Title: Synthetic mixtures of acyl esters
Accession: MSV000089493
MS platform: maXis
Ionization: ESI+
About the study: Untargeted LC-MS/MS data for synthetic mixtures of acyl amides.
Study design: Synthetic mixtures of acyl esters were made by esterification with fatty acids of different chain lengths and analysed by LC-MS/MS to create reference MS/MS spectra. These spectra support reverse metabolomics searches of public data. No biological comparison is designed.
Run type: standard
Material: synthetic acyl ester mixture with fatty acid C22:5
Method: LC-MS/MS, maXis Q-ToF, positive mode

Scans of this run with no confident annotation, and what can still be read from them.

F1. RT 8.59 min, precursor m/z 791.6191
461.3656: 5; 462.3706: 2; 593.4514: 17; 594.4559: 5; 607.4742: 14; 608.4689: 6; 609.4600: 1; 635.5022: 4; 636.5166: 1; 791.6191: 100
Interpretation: Ion formula probably C51H83O6+.

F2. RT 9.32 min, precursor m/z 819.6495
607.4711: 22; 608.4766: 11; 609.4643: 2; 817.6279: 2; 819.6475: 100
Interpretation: Ion formula probably C53H87O6+.
Assigned peaks: 819.6475 C53H87O6+ (precursor); 607.4711 C40H63O4+

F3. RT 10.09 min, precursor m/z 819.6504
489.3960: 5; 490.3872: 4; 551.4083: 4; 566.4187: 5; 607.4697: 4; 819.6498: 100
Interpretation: Ion formula probably C53H87O6+.

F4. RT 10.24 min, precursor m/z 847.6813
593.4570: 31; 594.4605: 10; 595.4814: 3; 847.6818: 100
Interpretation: Ion formula probably C55H91O6+.
Assigned peaks: 847.6818 C55H91O6+ (precursor); 593.4570 C39H61O4+
